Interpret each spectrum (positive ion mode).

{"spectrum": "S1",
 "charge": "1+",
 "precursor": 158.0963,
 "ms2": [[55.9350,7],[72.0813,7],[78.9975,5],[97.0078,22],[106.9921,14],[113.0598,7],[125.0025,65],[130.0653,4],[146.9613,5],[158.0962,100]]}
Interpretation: Tentative composition C11H12N+. May be an in-source fragment. Much of the strong signal is not assigned to this ion. RT 151 s.

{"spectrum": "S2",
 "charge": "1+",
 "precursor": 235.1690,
 "ms2": [[57.0705,32,"C4H9+"],[151.1756,4],[179.1062,35,"C11H15O2+ (C4H8 lost)"],[223.0120,5],[223.0327,6],[235.1689,100,"C15H23O2+ (precursor)"]]}
Interpretation: Tentatively 3,5-Ditert-butyl-4-hydroxybenzaldehyde, CC(C)(C)c1cc(C=O)cc(C(C)(C)C)c1O or a related isomer (C15H22O2, [M+H]+). RT 152 s.
Possible structures for C15H22O2 [M+H]+ (probability): 3,5-Ditert-butyl-4-hydroxybenzaldehyde, CC(C)(C)c1cc(C=O)cc(C(C)(C)C)c1O (41%) | 3,5-Di-tert-butylsalicylaldehyde, CC(C)(C)c1cc(C=O)c(O)c(C(C)(C)C)c1 (10%) | none of these (49%)

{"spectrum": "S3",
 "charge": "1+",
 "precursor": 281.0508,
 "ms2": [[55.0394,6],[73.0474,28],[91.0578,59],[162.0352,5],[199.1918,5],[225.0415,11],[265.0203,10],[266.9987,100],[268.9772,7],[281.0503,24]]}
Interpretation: Likely siloxane background ion. RT 153 s.

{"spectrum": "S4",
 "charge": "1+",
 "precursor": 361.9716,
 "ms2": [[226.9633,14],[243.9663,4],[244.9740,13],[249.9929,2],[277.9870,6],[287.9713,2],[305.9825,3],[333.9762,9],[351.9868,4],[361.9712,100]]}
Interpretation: Likely inorganic or metal-containing ion. RT 154 s.

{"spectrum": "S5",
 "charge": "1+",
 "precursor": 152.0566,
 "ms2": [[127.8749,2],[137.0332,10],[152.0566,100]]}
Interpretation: The ion is C5H6N5O+. A better scan would help confirm this. RT 154 s.

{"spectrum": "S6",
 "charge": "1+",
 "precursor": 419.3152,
 "ms2": [[57.0705,50,"C4H9+"],[71.0861,100,"C5H11+"],[85.1016,50,"C6H13+"],[149.0232,86,"C8H5O3+"],[223.9234,5],[376.1016,5],[397.8387,5]]}
Interpretation: Ion C26H43O4+, likely [M+H]+ of C26H42O4; structure open. Class: Benzene and substituted derivatives. RT 155 s.
Possible structures for C26H42O4 [M+H]+ (probability): Diisononyl phthalate, CC(C)CCCCCCOC(=O)c1ccccc1C(=O)OCCCCCCC(C)C (30%) | Bis(3,5,5-trimethylhexyl) phthalate, CC(CCOC(=O)c1ccccc1C(=O)OCCC(C)CC(C)(C)C)CC(C)(C)C (5%) | bis(2,4-dimethylheptyl) benzene-1,2-dicarboxylate, CCCC(C)CC(C)COC(=O)c1ccccc1C(=O)OCC(C)CC(C)CCC (3%) | none of these (62%)

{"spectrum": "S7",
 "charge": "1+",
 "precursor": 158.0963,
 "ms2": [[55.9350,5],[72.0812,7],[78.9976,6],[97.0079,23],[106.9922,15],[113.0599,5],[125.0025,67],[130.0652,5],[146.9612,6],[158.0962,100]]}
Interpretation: By mass alone: 130.0652 C9H8N+. No formula scored well. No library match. RT 156 s.

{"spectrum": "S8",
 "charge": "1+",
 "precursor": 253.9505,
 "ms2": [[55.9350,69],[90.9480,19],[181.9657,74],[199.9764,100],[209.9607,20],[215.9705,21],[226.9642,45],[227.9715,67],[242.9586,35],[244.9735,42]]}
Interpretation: Likely inorganic or metal-containing ion. RT 156 s.

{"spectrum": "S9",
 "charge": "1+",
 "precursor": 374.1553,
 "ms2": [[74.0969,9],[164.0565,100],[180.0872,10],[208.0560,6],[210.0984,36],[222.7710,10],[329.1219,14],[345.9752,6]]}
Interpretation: By mass alone: 164.0565 C6H6N5O+, 74.0969 C4H12N+. No formula scored well. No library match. RT 157 s.

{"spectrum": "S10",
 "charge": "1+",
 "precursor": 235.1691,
 "ms2": [[57.0705,39,"C4H9+"],[75.9285,4],[111.9805,5],[179.1065,31,"C11H15O2+ (C4H8 lost)"],[224.9886,6],[235.1688,100,"C15H23O2+ (precursor)"]]}
Interpretation: Tentatively 3,5-Ditert-butyl-4-hydroxybenzaldehyde, CC(C)(C)c1cc(C=O)cc(C(C)(C)C)c1O or a related isomer (C15H22O2, [M+H]+). RT 157 s.
Possible structures for C15H22O2 [M+H]+ (probability): 3,5-Ditert-butyl-4-hydroxybenzaldehyde, CC(C)(C)c1cc(C=O)cc(C(C)(C)C)c1O (41%) | 3,5-Di-tert-butylsalicylaldehyde, CC(C)(C)c1cc(C=O)c(O)c(C(C)(C)C)c1 (9%) | 2-methylpropyl 4-tert-butylbenzoate, CC(C)COC(=O)c1ccc(C(C)(C)C)cc1 (3%) | none of these (47%)

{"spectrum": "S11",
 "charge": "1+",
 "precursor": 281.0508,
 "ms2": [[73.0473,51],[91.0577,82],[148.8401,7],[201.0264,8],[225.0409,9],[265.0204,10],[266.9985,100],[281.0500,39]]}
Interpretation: Likely siloxane background ion. RT 159 s.

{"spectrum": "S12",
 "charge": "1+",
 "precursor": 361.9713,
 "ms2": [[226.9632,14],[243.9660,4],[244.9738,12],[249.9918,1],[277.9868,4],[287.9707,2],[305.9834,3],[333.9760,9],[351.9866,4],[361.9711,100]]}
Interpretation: Likely inorganic or metal-containing ion. RT 159 s.

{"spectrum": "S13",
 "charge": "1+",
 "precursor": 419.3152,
 "ms2": [[57.0705,43,"C4H9+"],[71.0860,100,"C5H11+"],[85.1016,47,"C6H13+"],[111.0390,5],[149.0232,81,"C8H5O3+"],[250.0514,7]]}
Interpretation: Ion C26H43O4+, likely [M+H]+ of C26H42O4; structure open. RT 160 s.
Possible structures for C26H42O4 [M+H]+ (probability): Diisononyl phthalate, CC(C)CCCCCCOC(=O)c1ccccc1C(=O)OCCCCCCC(C)C (30%) | Bis(3,5,5-trimethylhexyl) phthalate, CC(CCOC(=O)c1ccccc1C(=O)OCCC(C)CC(C)(C)C)CC(C)(C)C (5%) | bis(2,4-dimethylheptyl) benzene-1,2-dicarboxylate, CCCC(C)CC(C)COC(=O)c1ccccc1C(=O)OCC(C)CC(C)CCC (3%) | none of these (62%)

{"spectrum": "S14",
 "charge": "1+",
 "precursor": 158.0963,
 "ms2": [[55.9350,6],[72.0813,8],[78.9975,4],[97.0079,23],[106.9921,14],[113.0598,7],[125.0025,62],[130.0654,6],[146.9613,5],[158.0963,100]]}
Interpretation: By mass alone: 130.0654 C9H8N+. No formula scored well. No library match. RT 161 s.

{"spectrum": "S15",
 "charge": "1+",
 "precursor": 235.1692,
 "ms2": [[57.0705,27,"C4H9+"],[179.1060,35,"C11H15O2+ (C4H8 lost)"],[235.1689,100,"C15H23O2+ (precursor)"]]}
Interpretation: [M+H]+ of C15H22O2; probably 3,5-Ditert-butyl-4-hydroxybenzaldehyde, CC(C)(C)c1cc(C=O)cc(C(C)(C)C)c1O or a near isomer. RT 163 s.
Possible structures for C15H22O2 [M+H]+ (probability): 3,5-Ditert-butyl-4-hydroxybenzaldehyde, CC(C)(C)c1cc(C=O)cc(C(C)(C)C)c1O (37%) | 3,5-Di-tert-butylsalicylaldehyde, CC(C)(C)c1cc(C=O)c(O)c(C(C)(C)C)c1 (18%) | none of these (45%)

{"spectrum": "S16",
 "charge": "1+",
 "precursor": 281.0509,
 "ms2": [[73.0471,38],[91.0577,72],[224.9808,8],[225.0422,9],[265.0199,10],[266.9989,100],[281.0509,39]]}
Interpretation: Likely siloxane background ion. RT 164 s.

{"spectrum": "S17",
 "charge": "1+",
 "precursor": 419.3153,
 "ms2": [[57.0705,53,"C4H9+"],[71.0861,100,"C5H11+"],[80.0203,5],[85.1016,54,"C6H13+"],[149.0233,86,"C8H5O3+"],[402.1935,6]]}
Interpretation: Ion C26H43O4+, likely [M+H]+ of C26H42O4; structure open. Class: Benzene and substituted derivatives. RT 166 s.
Possible structures for C26H42O4 [M+H]+ (probability): Diisononyl phthalate, CC(C)CCCCCCOC(=O)c1ccccc1C(=O)OCCCCCCC(C)C (30%) | Bis(3,5,5-trimethylhexyl) phthalate, CC(CCOC(=O)c1ccccc1C(=O)OCCC(C)CC(C)(C)C)CC(C)(C)C (5%) | bis(2,4-dimethylheptyl) benzene-1,2-dicarboxylate, CCCC(C)CC(C)COC(=O)c1ccccc1C(=O)OCC(C)CC(C)CCC (3%) | none of these (62%)

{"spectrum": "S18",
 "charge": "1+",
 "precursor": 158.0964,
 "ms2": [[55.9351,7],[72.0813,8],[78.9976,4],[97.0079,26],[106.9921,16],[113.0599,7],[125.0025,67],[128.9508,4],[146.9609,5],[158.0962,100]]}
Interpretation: No formula scored well. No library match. RT 167 s.

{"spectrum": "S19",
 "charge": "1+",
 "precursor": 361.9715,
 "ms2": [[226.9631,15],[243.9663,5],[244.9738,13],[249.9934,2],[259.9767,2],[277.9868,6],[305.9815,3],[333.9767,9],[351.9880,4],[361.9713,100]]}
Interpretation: Likely inorganic or metal-containing ion. RT 169 s.

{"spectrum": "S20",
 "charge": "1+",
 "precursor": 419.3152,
 "ms2": [[54.0011,5],[57.0705,48,"C4H9+"],[71.0861,100,"C5H11+"],[85.1016,45,"C6H13+"],[132.0544,5],[149.0233,92,"C8H5O3+"],[221.1009,11],[251.0234,5],[330.7249,5]]}
Interpretation: Ion C26H43O4+, likely [M+H]+ of C26H42O4; structure open. Class: Benzene and substituted derivatives. RT 171 s.
Possible structures for C26H42O4 [M+H]+ (probability): Diisononyl phthalate, CC(C)CCCCCCOC(=O)c1ccccc1C(=O)OCCCCCCC(C)C (30%) | Bis(3,5,5-trimethylhexyl) phthalate, CC(CCOC(=O)c1ccccc1C(=O)OCCC(C)CC(C)(C)C)CC(C)(C)C (5%) | bis(2,4-dimethylheptyl) benzene-1,2-dicarboxylate, CCCC(C)CC(C)COC(=O)c1ccccc1C(=O)OCC(C)CC(C)CCC (3%) | none of these (62%)

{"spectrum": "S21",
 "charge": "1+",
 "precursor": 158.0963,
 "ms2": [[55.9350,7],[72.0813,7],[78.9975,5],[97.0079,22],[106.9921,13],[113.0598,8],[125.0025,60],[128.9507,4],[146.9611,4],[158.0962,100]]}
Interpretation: No formula scored well. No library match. RT 172 s.

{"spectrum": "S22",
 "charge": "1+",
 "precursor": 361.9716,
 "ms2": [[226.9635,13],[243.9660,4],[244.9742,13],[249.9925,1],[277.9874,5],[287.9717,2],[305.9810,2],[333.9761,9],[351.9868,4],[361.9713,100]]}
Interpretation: Likely inorganic or metal-containing ion. RT 175 s.

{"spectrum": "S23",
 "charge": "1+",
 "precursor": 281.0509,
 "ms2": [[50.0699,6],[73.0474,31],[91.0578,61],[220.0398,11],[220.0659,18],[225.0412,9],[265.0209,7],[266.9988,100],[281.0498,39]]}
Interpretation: Likely siloxane background ion. RT 175 s.

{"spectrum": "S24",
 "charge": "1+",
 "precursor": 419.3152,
 "ms2": [[57.0705,46,"C4H9+"],[71.0860,100,"C5H11+"],[85.1017,44,"C6H13+"],[149.0232,90,"C8H5O3+"],[303.3389,8]]}
Interpretation: Ion C26H43O4+, likely [M+H]+ of C26H42O4; structure open. Class: Benzene and substituted derivatives. RT 176 s.
Possible structures for C26H42O4 [M+H]+ (probability): Diisononyl phthalate, CC(C)CCCCCCOC(=O)c1ccccc1C(=O)OCCCCCCC(C)C (30%) | Bis(3,5,5-trimethylhexyl) phthalate, CC(CCOC(=O)c1ccccc1C(=O)OCCC(C)CC(C)(C)C)CC(C)(C)C (5%) | bis(2,4-dimethylheptyl) benzene-1,2-dicarboxylate, CCCC(C)CC(C)COC(=O)c1ccccc1C(=O)OCC(C)CC(C)CCC (3%) | none of these (62%)

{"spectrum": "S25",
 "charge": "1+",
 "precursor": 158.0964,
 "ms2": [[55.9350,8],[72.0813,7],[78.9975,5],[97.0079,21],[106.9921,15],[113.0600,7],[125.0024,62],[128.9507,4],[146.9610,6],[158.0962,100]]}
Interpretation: Tentative composition C11H12N+. May be an in-source fragment. RT 178 s.

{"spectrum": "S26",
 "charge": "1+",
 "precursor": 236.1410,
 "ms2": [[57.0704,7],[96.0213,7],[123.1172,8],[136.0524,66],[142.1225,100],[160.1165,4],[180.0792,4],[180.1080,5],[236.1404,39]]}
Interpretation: By mass alone: 142.1225 C8H16NO+, 123.1172 C9H15+, 57.0704 C4H9+. No formula scored well. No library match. RT 180 s.

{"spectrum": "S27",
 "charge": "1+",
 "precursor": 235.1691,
 "ms2": [[57.0705,38,"C4H9+"],[91.0544,19,"C7H7+"],[179.1071,31,"C11H15O2+ (C4H8 lost)"],[224.9785,8],[235.1691,100,"C15H23O2+ (precursor)"]]}
Interpretation: Ion C15H23O2+, likely [M+H]+ of C15H22O2; structure open. RT 180 s.
Possible structures for C15H22O2 [M+H]+ (probability): 3,5-Ditert-butyl-4-hydroxybenzaldehyde, CC(C)(C)c1cc(C=O)cc(C(C)(C)C)c1O (41%) | 3,5-Di-tert-butylsalicylaldehyde, CC(C)(C)c1cc(C=O)c(O)c(C(C)(C)C)c1 (4%) | none of these (55%)

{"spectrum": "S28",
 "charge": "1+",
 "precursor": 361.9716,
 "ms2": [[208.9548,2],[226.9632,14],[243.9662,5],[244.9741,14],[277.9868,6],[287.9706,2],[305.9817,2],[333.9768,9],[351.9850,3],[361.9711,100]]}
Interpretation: Likely inorganic or metal-containing ion. RT 180 s.

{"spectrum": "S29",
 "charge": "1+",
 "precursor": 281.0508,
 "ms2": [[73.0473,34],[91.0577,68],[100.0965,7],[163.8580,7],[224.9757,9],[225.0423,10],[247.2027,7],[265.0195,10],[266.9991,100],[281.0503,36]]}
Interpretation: Likely siloxane background ion. RT 180 s.

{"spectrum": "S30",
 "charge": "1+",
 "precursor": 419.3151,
 "ms2": [[57.0705,37,"C4H9+"],[71.0861,100,"C5H11+"],[85.1015,43,"C6H13+"],[144.1068,5],[148.8221,6],[149.0231,78,"C8H5O3+"],[225.2134,5]]}
Interpretation: Ion C26H43O4+, likely [M+H]+ of C26H42O4; structure open. Class: Benzene and substituted derivatives. RT 181 s.
Possible structures for C26H42O4 [M+H]+ (probability): Diisononyl phthalate, CC(C)CCCCCCOC(=O)c1ccccc1C(=O)OCCCCCCC(C)C (30%) | Bis(3,5,5-trimethylhexyl) phthalate, CC(CCOC(=O)c1ccccc1C(=O)OCCC(C)CC(C)(C)C)CC(C)(C)C (5%) | bis(2,4-dimethylheptyl) benzene-1,2-dicarboxylate, CCCC(C)CC(C)COC(=O)c1ccccc1C(=O)OCC(C)CC(C)CCC (3%) | none of these (62%)

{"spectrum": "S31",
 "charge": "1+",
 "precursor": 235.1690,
 "ms2": [[57.0705,40,"C4H9+"],[126.9302,5],[179.1064,35,"C11H15O2+ (C4H8 lost)"],[235.1690,100,"C15H23O2+ (precursor)"]]}
Interpretation: Tentatively 3,5-Ditert-butyl-4-hydroxybenzaldehyde, CC(C)(C)c1cc(C=O)cc(C(C)(C)C)c1O or a related isomer (C15H22O2, [M+H]+). RT 185 s.
Possible structures for C15H22O2 [M+H]+ (probability): 3,5-Ditert-butyl-4-hydroxybenzaldehyde, CC(C)(C)c1cc(C=O)cc(C(C)(C)C)c1O (48%) | 3,5-Di-tert-butylsalicylaldehyde, CC(C)(C)c1cc(C=O)c(O)c(C(C)(C)C)c1 (15%) | none of these (37%)

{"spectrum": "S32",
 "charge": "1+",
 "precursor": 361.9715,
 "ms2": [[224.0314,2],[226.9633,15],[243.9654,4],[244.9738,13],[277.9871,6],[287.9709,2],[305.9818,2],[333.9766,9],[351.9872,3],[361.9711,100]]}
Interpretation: Likely inorganic or metal-containing ion. RT 185 s.

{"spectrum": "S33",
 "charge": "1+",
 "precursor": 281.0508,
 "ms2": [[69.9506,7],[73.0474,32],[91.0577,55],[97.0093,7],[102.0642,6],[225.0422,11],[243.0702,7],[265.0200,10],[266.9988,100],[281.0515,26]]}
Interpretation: Likely siloxane background ion. RT 186 s.

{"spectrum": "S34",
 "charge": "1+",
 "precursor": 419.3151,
 "ms2": [[57.0705,51,"C4H9+"],[71.0861,100,"C5H11+"],[71.9606,5],[85.1016,44,"C6H13+"],[149.0232,72,"C8H5O3+"],[303.3362,6]]}
Interpretation: Ion C26H43O4+, likely [M+H]+ of C26H42O4; structure open. Class: Benzene and substituted derivatives. RT 187 s.
Possible structures for C26H42O4 [M+H]+ (probability): Diisononyl phthalate, CC(C)CCCCCCOC(=O)c1ccccc1C(=O)OCCCCCCC(C)C (30%) | Bis(3,5,5-trimethylhexyl) phthalate, CC(CCOC(=O)c1ccccc1C(=O)OCCC(C)CC(C)(C)C)CC(C)(C)C (5%) | bis(2,4-dimethylheptyl) benzene-1,2-dicarboxylate, CCCC(C)CC(C)COC(=O)c1ccccc1C(=O)OCC(C)CC(C)CCC (3%) | none of these (62%)

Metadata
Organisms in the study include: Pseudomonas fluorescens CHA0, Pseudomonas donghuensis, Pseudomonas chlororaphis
Instrument: Q Exactive HF
Preparation in this study: Dichloromethane extraction of bacterial cultures; Q Exactive HF LC-MS/MS.
Extract: dichloromethane
Data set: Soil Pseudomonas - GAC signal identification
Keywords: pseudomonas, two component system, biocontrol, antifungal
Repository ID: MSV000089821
